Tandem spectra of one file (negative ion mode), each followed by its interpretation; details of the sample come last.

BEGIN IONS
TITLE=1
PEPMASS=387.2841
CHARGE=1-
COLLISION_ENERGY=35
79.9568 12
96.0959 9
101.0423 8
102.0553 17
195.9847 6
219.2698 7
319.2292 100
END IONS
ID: Tentative formulas, best first: C20H39N2O5- (49% of fragment height). RT = 2.0 min

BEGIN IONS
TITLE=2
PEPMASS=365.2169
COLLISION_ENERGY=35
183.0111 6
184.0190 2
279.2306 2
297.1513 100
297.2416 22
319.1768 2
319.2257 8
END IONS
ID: Neutral losses: C5H8 to 297.1513. Tentative formulas, best first: C21H33O3S- (72% of fragment height). The spectrum may be mixed. RT = 1.9 min

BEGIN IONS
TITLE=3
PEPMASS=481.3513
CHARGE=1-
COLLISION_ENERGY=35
95.0497 4
109.0651 7 C7H9O-
122.0367 5
123.0808 22 C8H11O-
133.0648 4
136.0521 19
150.0315 6
151.0755 100 C9H11O2-
169.0863 7 C9H13O3-
248.9882 4
419.3511 42 C27H47O3- (loss of CH2O3)
437.3616 31 C27H49O4- (loss of CO2)
481.3517 10 C28H49O6- precursor
END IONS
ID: Likely formula C28H50O6 ([M-H]-, ion C28H49O6-). RT = 2.2 min

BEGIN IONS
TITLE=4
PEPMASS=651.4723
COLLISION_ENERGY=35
102.0569 7 C4H8NO2-
221.1532 11 C14H21O2-
319.2294 100
391.1074 7
400.7892 8
523.3143 8 C24H48N2O8P-
571.3810 11 C30H56N2O6P- (loss of C3H12O2)
594.4005 50
651.4630 9 C33H68N2O8P- precursor
END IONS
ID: Tentatively the lipid SM 27:0;O2 (C32H67N2O6P, [M+HCOO]-). This scan alone may not settle the call. The spectrum may be mixed. RT = 2.2 min

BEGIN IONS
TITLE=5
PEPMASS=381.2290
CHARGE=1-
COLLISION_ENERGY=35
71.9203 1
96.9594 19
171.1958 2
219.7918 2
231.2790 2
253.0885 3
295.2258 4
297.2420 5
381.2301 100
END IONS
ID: Neutral losses: C3H2O3 to 295.2258. Tentative formulas, best first: C18H37O6S- (55% of fragment height). RT = 2.0 min

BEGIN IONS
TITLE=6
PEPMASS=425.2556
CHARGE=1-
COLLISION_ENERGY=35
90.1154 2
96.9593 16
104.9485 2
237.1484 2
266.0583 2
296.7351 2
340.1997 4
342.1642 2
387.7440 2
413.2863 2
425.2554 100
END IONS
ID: Best ion formula, uncertain: C20H41O7S-. This scan alone may not settle the call. RT = 2.1 min

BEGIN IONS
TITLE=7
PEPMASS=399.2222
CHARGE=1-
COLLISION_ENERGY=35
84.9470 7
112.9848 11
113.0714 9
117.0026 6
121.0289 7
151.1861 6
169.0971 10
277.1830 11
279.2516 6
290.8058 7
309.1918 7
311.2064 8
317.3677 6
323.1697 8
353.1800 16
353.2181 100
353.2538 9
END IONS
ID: Neutral losses: CH2O2 to 353.2181. The spectrum may be mixed. RT = 1.8 min

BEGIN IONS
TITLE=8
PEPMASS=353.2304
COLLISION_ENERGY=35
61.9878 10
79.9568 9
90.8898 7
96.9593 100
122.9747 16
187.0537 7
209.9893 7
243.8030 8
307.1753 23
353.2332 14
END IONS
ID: Ion formula C20H33O5-; adduct and structure open. This scan alone may not settle the call. The spectrum may be mixed. RT = 1.8 min

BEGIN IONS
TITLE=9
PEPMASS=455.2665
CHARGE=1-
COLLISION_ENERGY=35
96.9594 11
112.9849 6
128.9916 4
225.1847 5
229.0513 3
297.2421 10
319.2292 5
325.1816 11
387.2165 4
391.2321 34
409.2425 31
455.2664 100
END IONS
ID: Best ion formula, uncertain: C28H40O3P-. This ion alone may not settle the call. RT = 2.0 min

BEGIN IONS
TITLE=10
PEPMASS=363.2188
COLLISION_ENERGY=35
100.9328 3
130.9828 2
155.9739 2
255.2315 100 C16H31O2-
295.2263 28 C18H31O3- (loss of H4O2S)
296.3163 2
363.2191 54 C18H35O5S- precursor
END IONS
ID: Best ion formula, uncertain: C18H35O5S-. This scan alone may not settle the call. RT = 2.1 min.
Possible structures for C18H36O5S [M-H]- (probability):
2-hexadecanoyloxyethanesulfonic acid, CCCCCCCCCCCCCCCC(=O)OCCS(=O)(=O)O: 0.22
C=C(OCC(CCCCCCCCCC)OS(=O)(=O)O)C(C)(C)C: 0.05
1-hydroxyethylsulfonyl hexadecanoate, CCCCCCCCCCCCCCCC(=O)OS(=O)(=O)C(C)O: 0.04
something else: 0.69

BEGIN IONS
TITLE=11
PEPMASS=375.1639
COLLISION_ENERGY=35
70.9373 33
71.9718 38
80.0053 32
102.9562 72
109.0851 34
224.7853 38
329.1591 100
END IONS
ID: Best ion formula, uncertain: C17H27O9-. This scan alone may not settle the call. Some main peaks are unassigned, so the spectrum may be mixed. The spectrum may be mixed. RT = 2.2 min

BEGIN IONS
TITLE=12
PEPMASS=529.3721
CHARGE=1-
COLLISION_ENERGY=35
71.0060 9
100.9330 20
131.0253 9
137.1448 11
158.9748 16
197.8855 10
255.2307 19 C16H31O2-
267.2676 15 C18H35O-
281.2829 14 C19H37O-
319.2292 18
325.3102 18 C21H41O2-
350.7688 10
369.2993 100 C22H41O4-
447.0925 11
455.2768 10
484.3344 12
529.3724 63 C29H53O8- precursor
END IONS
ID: Likely formula C29H54O8 ([M-H]-, ion C29H53O8-). This scan alone may not settle the call. RT = 2.1 min

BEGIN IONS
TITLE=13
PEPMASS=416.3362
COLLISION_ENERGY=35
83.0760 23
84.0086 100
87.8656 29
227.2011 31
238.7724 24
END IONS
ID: Tentative formulas, best first: C23H46NO5- (51% of fragment height). The spectrum may be mixed. RT = 2.2 min

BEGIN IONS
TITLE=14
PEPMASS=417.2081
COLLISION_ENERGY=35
67.0164 2
114.0981 2
274.1271 2
275.0370 3 C14H11O4S-
289.0520 18 C15H13O4S-
290.0594 4
417.2082 100 C24H33O4S- precursor
END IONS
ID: Best ion formula, uncertain: C24H33O4S-. Class: Benzene and substituted derivatives. RT = 2.0 min

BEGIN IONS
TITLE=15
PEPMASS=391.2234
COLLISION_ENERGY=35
102.9559 3
136.1263 2
137.8472 2
152.9948 10 C3H6O5P-
186.9283 9
186.9366 2
254.9157 7
255.2316 100 C16H31O2-
391.2242 17 C19H36O6P- precursor
END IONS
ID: Best ion formula, uncertain: C19H36O6P-. RT = 2.1 min.
Possible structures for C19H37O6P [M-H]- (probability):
CPA(16:0/0:0), CCCCCCCCCCCCCCCC(=O)OCC1COP(=O)(O)O1: 0.49
something else: 0.51

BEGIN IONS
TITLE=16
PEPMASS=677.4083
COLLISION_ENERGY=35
106.9835 15
164.2044 17
169.1222 19 C10H17O2-
239.9128 16
291.1986 44
293.1769 39 C17H25O4-
305.2133 21 C19H29O3-
325.1827 100
339.1980 49
340.2010 17
346.9482 16
449.6559 18
479.2478 27 C22H39O11-
665.8116 18
END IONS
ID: Ion formula C34H61O13-; adduct and structure open. Class: Fatty Acyls. This scan alone may not settle the call. RT = 1.9 min

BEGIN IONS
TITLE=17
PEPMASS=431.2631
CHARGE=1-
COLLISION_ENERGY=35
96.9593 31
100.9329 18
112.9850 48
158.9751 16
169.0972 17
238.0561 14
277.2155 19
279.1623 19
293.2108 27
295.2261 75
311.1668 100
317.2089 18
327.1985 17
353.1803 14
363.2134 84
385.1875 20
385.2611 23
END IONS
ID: Best ion formula, uncertain: C22H39O8-. This ion alone may not settle the call. Some main peaks are unassigned, so the spectrum may be mixed. RT = 1.8 min

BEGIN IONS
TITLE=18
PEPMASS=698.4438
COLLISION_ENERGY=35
158.9752 18
159.1245 17 C6H15N4O-
184.8851 20
293.1798 52 C11H25N4O5-
294.1832 24
311.1685 67
312.1722 40
325.1843 100
326.1867 30
569.6415 18
649.9576 18
END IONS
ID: Likely formula C32H59N7O7 ([M+HCOO]-, ion C33H60N7O9-). Class: Carboxylic acids and derivatives. This scan alone may not settle the call. RT = 1.9 min

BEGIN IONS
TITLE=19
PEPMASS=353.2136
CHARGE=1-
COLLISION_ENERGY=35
183.0110 10 C8H7O3S-
197.0261 4 C9H9O3S-
211.0419 3 C10H11O3S-
228.0759 2
235.0641 2
263.2363 2 C18H31O- (loss of C2H2O2S)
266.9251 2
353.2137 100 C20H33O3S- precursor
END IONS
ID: Best ion formula, uncertain: C20H33O3S-. This scan alone may not settle the call. RT = 2.0 min.
Possible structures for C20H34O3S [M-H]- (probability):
4-dodecan-4-yl-2,5-dimethylbenzenesulfonic acid, CCCCCCCCC(CCC)c1cc(C)c(S(=O)(=O)O)cc1C: 0.05
5-dodecan-5-yl-2,4-dimethylbenzenesulfonic acid, CCCCCCCC(CCCC)c1cc(S(=O)(=O)O)c(C)cc1C: 0.04
4-tetradecylbenzenesulfonic acid, CCCCCCCCCCCCCCc1ccc(S(=O)(=O)O)cc1: 0.03
something else: 0.88

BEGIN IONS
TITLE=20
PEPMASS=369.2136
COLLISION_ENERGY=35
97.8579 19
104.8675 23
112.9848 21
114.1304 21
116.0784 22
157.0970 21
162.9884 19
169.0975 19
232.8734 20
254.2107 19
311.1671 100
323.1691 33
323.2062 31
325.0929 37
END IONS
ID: Neutral losses: CH2O2 to 323.2062, C2H6O to 323.1691. The spectrum may be mixed. RT = 1.9 min

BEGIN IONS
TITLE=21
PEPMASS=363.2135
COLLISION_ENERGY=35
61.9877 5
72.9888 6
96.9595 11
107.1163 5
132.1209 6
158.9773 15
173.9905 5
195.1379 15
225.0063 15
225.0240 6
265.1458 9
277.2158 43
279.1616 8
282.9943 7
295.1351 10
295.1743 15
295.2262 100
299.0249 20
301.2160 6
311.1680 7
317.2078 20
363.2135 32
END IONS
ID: Neutral losses: CH2O2 to 317.2078. RT = 1.8 min

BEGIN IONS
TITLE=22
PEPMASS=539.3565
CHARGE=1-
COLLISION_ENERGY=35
104.0014 9
112.9848 24
115.9198 9
125.0964 38 C8H13O-
173.8197 11
187.0964 28 C9H15O4-
261.1318 13 C12H21O6-
265.1462 39
277.2162 21 C18H29O2-
293.1775 12 C17H25O4-
295.2262 62 C18H31O3-
297.1511 18
298.1544 9
311.1669 100 C13H27O8-
325.1828 51 C14H29O8-
326.1854 11
383.3788 9
463.2352 16
493.2410 14
493.2761 12
493.3134 16 C28H45O7- (loss of C2H6O)
539.3567 91 C30H51O8- precursor
END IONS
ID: Best ion formula, uncertain: C30H51O8-. RT = 1.9 min

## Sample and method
Organism or sample type: Homo sapiens
Acquired on: Obitrap ID-X Tribrid
Material: tibial bone
Decomposition stage: Fresh
Method: HILIC, negative ESI, metabolomics
Clinical group: deceased body donor
Time: 2-10 days (fresh, pre-placement)
Project: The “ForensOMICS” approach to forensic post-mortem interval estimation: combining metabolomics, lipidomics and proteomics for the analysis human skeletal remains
